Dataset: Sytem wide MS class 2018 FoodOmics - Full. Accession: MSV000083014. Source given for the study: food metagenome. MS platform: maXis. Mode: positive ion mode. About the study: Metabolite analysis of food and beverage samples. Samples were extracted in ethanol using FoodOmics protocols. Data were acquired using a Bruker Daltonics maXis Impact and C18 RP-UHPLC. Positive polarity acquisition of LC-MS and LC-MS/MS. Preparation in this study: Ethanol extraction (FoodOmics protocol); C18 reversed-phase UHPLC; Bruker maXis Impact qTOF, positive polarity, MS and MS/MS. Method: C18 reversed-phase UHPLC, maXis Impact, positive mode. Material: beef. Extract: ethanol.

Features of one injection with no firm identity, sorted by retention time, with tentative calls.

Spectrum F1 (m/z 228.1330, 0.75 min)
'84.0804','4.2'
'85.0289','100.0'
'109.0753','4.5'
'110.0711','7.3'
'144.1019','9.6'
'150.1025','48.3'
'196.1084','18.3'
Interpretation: Small ions: 150.1025 C8H12N3+, 110.0711 C5H8N3+, 85.0289 C4H5O2+. Tentative formulas, best first: C10H18N3O3+ 0.19. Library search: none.

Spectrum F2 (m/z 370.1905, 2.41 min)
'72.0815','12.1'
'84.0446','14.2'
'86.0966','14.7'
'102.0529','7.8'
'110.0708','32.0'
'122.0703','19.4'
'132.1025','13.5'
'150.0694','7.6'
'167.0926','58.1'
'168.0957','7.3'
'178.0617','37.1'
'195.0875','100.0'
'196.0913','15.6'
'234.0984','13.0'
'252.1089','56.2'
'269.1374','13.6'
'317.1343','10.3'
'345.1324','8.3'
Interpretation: Small ions: 132.1025 C6H14NO2+, 110.0708 C5H8N3+, 86.0966 C5H12N+, 84.0446 C4H6NO+, 72.0815 C4H10N+. Formula: undetermined. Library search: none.

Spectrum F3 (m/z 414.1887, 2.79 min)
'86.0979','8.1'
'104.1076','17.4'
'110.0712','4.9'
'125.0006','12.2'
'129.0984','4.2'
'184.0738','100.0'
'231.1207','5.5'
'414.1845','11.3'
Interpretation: Tentatively the lipid LPC 8:1;O2 (C16H32NO9P, [M+H]+).
Fragment ions: 414.1845: C16H33NO9P+ (precursor); 184.0738: C5H15NO4P+; 125.0006: C2H6O4P+; 104.1076: C5H14NO+

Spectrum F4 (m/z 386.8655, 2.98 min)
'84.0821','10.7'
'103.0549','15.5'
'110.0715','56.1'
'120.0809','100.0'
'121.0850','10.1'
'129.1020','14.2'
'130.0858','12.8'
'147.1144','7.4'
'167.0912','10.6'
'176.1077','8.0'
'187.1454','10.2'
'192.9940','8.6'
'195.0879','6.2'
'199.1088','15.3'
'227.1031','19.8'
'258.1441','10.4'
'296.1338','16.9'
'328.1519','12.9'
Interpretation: Small ions: 120.0809 C8H10N+, 103.0549 C8H7+. Formula: undetermined. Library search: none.

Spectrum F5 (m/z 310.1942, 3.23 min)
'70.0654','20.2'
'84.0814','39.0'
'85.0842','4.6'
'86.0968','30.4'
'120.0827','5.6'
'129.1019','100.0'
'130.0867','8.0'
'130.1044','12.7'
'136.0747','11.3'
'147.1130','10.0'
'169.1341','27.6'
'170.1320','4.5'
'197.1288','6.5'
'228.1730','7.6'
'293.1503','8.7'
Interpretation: Small ions: 169.1341 C9H17N2O+, 86.0968 C5H12N+, 84.0814 C5H10N+, 70.0654 C4H8N+. Tentative formulas, best first: C16H28N3OS+ 0.22. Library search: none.

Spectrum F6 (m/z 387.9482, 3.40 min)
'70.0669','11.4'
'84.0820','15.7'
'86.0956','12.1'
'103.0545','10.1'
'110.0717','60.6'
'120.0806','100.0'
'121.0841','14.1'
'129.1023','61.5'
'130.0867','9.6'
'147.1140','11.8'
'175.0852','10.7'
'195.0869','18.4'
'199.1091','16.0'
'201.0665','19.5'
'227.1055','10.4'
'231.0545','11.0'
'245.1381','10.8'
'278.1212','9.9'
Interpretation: Small ions: 130.0867 C6H12NO2+, 120.0806 C8H10N+, 103.0545 C8H7+, 86.0956 C5H12N+. Formula: undetermined. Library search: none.

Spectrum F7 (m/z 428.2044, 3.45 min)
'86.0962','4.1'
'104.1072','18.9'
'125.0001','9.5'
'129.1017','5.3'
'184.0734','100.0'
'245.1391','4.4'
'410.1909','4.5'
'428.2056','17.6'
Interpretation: Likely the lipid LPC 9:1;O2 (C17H34NO9P, [M+H]+).
Fragment ions: 428.2056: C17H35NO9P+ (precursor); 245.1391: C12H21O5+; 184.0734: C5H15NO4P+; 125.0001: C2H6O4P+; 104.1072: C5H14NO+; 86.0962: C5H12N+

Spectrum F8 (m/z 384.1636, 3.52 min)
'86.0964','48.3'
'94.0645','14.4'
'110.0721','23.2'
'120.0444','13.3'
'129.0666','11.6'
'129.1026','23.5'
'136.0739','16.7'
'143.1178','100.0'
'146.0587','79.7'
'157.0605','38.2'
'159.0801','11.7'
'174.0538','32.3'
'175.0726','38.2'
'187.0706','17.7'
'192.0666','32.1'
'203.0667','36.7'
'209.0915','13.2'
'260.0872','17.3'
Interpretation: Small ions: 157.0605 C6H9N2O3+, 129.1026 C6H13N2O+, 94.0645 C6H8N+, 86.0964 C5H12N+. Formula: undetermined. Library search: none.

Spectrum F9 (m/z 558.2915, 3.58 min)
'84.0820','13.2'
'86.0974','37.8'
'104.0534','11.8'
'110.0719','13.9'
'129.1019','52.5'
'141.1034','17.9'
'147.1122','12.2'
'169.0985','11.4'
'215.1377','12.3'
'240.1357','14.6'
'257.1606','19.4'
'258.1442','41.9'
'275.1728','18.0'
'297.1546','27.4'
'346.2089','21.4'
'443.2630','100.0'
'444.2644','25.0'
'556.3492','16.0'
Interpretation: Small ions: 147.1122 C6H15N2O2+, 86.0974 C5H12N+. Formula: undetermined. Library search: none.

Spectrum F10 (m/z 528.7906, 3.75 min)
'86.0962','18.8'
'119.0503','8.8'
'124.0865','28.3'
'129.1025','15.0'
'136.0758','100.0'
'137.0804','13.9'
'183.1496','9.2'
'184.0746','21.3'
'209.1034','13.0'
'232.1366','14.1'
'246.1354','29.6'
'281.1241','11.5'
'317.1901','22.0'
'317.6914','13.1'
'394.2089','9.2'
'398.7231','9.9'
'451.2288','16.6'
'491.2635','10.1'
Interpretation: Small ions: 129.1025 C6H13N2O+, 124.0865 C6H10N3+, 86.0962 C5H12N+. Formula: undetermined. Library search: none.

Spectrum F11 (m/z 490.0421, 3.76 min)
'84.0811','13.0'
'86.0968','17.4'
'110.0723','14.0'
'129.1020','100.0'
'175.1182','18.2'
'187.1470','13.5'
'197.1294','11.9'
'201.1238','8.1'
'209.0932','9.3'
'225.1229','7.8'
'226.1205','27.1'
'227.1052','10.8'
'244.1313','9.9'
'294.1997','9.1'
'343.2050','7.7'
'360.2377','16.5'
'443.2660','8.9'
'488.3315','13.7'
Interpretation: Small ions: 86.0968 C5H12N+, 84.0811 C5H10N+. Formula: undetermined. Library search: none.

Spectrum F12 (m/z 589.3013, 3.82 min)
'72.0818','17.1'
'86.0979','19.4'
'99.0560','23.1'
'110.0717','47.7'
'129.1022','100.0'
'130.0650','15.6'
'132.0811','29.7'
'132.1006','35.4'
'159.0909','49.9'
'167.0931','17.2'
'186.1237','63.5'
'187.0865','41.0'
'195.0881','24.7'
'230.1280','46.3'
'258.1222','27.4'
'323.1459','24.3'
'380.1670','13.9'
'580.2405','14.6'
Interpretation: Small ions: 159.0909 C10H11N2+, 132.0811 C9H10N+, 130.0650 C9H8N+, 99.0560 C4H7N2O+. Formula: undetermined. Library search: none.

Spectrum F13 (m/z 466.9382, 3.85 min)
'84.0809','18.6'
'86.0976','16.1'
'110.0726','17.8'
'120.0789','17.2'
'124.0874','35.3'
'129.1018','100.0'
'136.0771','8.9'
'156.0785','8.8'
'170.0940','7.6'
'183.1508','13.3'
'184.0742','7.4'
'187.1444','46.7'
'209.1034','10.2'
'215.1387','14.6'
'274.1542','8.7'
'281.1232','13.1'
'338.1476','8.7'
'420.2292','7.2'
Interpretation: Small ions: 84.0809 C5H10N+. Formula: undetermined. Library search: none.

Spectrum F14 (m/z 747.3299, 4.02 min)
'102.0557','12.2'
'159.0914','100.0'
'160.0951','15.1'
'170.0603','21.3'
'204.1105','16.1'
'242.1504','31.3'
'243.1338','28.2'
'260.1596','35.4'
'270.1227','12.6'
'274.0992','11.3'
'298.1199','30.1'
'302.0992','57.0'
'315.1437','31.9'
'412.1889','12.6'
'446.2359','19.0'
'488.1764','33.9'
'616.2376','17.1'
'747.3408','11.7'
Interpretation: Small ions: 159.0914 C10H11N2+, 102.0557 C4H8NO2+. Formula: undetermined. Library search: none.

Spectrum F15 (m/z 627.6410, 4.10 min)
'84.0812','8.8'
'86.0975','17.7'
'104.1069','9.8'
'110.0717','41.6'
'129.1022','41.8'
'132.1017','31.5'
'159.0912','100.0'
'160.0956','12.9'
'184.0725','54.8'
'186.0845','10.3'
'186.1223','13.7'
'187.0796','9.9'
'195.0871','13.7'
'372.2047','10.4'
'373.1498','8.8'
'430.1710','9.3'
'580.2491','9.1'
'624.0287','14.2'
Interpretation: Small ions: 159.0912 C10H11N2+, 104.1069 C5H14NO+, 84.0812 C5H10N+. Formula: undetermined. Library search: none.

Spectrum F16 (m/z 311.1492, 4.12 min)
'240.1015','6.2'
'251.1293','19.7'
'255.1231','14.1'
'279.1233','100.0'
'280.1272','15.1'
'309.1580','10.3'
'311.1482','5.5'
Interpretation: Best ion formula, uncertain: C16H23O6+.
Fragment ions: 311.1482: C16H23O6+ (precursor); 279.1233: C15H19O5+ (CH4O lost); 255.1231: C13H19O5+ (C3H4O lost); 251.1293: C14H19O4+ (C2H4O2 lost)

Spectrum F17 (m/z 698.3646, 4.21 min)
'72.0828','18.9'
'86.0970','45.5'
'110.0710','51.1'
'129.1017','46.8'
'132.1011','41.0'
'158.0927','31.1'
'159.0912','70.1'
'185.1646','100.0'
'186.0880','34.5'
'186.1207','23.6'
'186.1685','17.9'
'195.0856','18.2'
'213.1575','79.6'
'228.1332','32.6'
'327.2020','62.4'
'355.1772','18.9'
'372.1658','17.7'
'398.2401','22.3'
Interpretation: Small ions: 159.0912 C10H11N2+, 110.0710 C5H8N3+, 86.0970 C5H12N+. Formula: undetermined. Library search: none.

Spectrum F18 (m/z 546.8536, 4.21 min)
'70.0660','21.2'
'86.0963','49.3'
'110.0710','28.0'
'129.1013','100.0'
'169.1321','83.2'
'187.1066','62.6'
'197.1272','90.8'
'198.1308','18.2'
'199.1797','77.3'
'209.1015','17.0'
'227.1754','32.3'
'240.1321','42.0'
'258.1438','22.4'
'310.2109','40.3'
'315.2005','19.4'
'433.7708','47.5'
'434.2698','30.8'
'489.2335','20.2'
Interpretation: Small ions: 110.0710 C5H8N3+, 86.0963 C5H12N+, 70.0660 C4H8N+. Formula: undetermined. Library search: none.

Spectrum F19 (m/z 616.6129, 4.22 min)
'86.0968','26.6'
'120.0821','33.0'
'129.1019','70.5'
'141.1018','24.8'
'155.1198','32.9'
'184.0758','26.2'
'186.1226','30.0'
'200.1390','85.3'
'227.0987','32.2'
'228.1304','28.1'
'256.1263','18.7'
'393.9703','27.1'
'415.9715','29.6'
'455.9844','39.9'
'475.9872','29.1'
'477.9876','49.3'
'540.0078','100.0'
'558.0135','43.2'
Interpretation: Small ions: 86.0968 C5H12N+. Formula: undetermined. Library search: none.

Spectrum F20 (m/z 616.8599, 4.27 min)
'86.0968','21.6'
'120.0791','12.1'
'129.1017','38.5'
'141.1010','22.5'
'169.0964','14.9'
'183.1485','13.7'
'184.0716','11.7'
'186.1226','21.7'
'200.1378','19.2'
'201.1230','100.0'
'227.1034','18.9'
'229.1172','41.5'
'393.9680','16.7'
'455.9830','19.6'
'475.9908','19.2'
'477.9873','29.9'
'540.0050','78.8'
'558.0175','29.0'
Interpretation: Small ions: 86.0968 C5H12N+. Formula: undetermined. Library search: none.

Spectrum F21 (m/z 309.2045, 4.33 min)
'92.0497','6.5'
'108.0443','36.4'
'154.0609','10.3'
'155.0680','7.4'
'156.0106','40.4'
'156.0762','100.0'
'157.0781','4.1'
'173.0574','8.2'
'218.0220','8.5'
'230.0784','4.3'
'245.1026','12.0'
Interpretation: Small ions: 156.0762 C6H10N3O2+, 154.0609 C6H8N3O2+, 92.0497 C6H6N+. Formula: undetermined. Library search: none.

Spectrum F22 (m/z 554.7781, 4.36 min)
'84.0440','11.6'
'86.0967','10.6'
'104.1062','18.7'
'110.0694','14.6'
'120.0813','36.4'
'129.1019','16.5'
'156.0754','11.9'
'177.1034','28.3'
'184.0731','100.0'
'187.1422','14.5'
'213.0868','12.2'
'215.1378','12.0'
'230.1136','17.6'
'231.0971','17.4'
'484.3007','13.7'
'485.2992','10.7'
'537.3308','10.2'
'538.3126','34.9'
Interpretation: Small ions: 120.0813 C8H10N+, 104.1062 C5H14NO+, 86.0967 C5H12N+, 84.0440 C4H6NO+. Formula: undetermined. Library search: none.

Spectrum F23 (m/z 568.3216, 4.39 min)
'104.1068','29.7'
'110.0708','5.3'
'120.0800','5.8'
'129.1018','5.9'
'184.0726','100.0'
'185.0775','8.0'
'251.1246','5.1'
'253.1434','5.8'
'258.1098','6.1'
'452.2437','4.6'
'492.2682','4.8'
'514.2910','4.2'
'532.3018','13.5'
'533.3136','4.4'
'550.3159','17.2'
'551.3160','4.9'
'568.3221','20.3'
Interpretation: Losses from the precursor: 2 H2O to 532.3018. Small ions: 110.0708 C5H8N3+, 104.1068 C5H14NO+. Formula: undetermined. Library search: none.

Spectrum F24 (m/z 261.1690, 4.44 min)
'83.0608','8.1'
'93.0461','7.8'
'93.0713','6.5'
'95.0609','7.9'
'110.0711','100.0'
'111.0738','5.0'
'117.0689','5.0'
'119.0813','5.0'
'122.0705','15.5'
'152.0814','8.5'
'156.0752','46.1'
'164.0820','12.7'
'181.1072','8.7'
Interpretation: Small ions: 152.0814 C7H10N3O+, 122.0705 C6H8N3+, 110.0711 C5H8N3+, 95.0609 C5H7N2+, 83.0608 C4H7N2+. Formula: undetermined. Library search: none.

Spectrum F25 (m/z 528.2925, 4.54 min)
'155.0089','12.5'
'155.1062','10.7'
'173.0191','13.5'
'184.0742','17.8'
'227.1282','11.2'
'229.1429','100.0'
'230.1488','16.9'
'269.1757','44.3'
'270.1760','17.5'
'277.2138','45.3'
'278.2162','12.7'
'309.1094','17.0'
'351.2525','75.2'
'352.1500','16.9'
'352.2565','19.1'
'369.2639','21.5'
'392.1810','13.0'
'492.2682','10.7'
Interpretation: Best ion formula, uncertain: C23H47NO10P+.
Fragment ions: 369.2639: C21H37O5+; 351.2525: C21H35O4+; 309.1094: C12H22O7P+; 269.1757: C15H25O4+; 229.1429: C12H21O4+; 227.1282: C12H19O4+; 184.0742: C5H15NO4P+; 155.1062: C9H15O2+
